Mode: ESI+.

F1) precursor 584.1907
++++ > 70 %: 340.118 [C19H18NO5+]
++ 10–30 %: 284.054 [C15H10NO5+]; 310.070 [C17H12NO5+]; 339.110 [C19H17NO5+•]; 341.121; 584.194 [C33H30NO9+ precursor]
+ ≤ 10 %: 271.082; 297.061; 298.070; 311.077; 322.103; 324.085 [C18H14NO5+]; 325.092 [C15H17O8+]; 343.225
Assignment: Tentatively Cn1c2c(OC3c4c(ccc5ccc(=O)oc45)OC(C)(C)C3O)c(O)ccc2c(=O)c2c(O)cc3c(c21)C=CC(C)(C)O3 or a related isomer (C33H29NO9, [M+H]+). Class: Quinolines and derivatives. RT 7.7 min.
Structure candidates for C33H29NO9 [M+H]+, most likely first: Cn1c2c(OC3c4c(ccc5ccc(=O)oc45)OC(C)(C)C3O)c(O)ccc2c(=O)c2c(O)cc3c(c21)C=CC(C)(C)O3, p=41% | not listed, p=59%

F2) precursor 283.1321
++++ > 70 %: 189.054 [C11H9O3+ (loss of C7H10)]
+++ 30–70 %: 271.081; 283.133 [C18H19O3+ precursor]
++ 10–30 %: 131.049 [C9H7O+ (loss of C9H12O2)]; 190.057; 262.074; 280.085
+ ≤ 10 %: 132.054; 159.043 [C10H7O2+ (loss of C8H12O)]; 161.062; 203.070 [C12H11O3+ (loss of C6H8)]; 210.069; 225.089; 263.076
Assignment: Ion formula probably C18H19O3+. RT 7.7 min.

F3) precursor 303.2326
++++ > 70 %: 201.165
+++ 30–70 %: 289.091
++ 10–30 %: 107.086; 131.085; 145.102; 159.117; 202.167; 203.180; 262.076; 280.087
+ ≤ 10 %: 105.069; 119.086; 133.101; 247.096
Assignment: Ion formula probably C20H31O2+. This scan alone may not settle the call. RT 7.8 min.

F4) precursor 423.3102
++++ > 70 %: 161.133 [C12H17+]
++ 10–30 %: 162.137; 201.164 [C15H21+]; 219.175 [C15H23O+]; 423.311 [C25H43O5+ precursor]
+ ≤ 10 %: 105.069 [C8H9+]; 119.086 [C9H11+]; 133.100; 145.101 [C11H13+]; 159.118; 202.167; 257.154; 263.201 [C17H27O2+ (loss of C8H16O3)]; 303.232
Assignment: Ion formula probably C25H43O5+. RT 7.8 min.

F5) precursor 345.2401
++++ > 70 %: 81.031 [C3H6NaO+]; 125.057 [C5H10NaO2+]; 243.173 [C17H23O+ (loss of C3H11NaO2)]
+++ 30–70 %: 345.240 [C20H34NaO3+ precursor]
++ 10–30 %: 107.086 [C8H11+]; 163.148 [C12H19+ (loss of C8H15NaO3)]; 244.176; 343.224
+ ≤ 10 %: 81.070 [C6H9+]; 135.118; 143.068 [C5H12NaO3+]; 183.102 [C10H15O3+ (loss of C10H19Na)]; 203.180; 261.185 [C17H25O2+ (loss of C3H9NaO)]
Assignment: Ion C20H34NaO3+, likely [M+Na]+ of C20H34O3; structure open. RT 7.8 min.
Structure candidates for C20H34O3 [M+Na]+, most likely first: CC(C)CC(=O)OC1CC2(C)OC(C)(C)C1CC1C(C)CCC12, p=11% | CC1=CCC2(C)CCC(O)(C(C)C)C2C(OC(=O)CC(C)C)C1, p=5% | CCC(C)C(=O)OC(C)(C)C12CC3CC(C1)C(C(C)(C)O)(C3)C2, p=4% | not listed, p=80%

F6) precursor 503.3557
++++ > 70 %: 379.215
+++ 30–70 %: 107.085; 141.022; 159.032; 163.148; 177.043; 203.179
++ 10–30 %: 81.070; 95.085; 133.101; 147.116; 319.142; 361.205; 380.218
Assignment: Small ions: 163.148 C12H19+, 147.116 C11H15+, 133.101 C10H13+, 107.085 C8H11+, 95.085 C7H11+, 81.070 C6H9+. RT 7.9 min.

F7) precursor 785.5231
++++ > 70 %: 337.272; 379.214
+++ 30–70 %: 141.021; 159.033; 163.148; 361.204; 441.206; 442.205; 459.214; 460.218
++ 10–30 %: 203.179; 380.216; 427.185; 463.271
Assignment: Small ions: 163.148 C12H19+. RT 8.0 min.

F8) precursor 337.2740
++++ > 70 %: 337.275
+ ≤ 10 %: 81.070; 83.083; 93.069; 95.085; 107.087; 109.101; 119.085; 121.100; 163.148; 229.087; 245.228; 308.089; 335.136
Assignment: Small ions: 163.148 C12H19+, 121.100 C9H13+, 119.085 C9H11+, 109.101 C8H13+, 93.069 C7H9+, 81.070 C6H9+. RT 8.0 min.

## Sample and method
Organism: Citrus sinensis
Acquired on: maXis 4G
Preparation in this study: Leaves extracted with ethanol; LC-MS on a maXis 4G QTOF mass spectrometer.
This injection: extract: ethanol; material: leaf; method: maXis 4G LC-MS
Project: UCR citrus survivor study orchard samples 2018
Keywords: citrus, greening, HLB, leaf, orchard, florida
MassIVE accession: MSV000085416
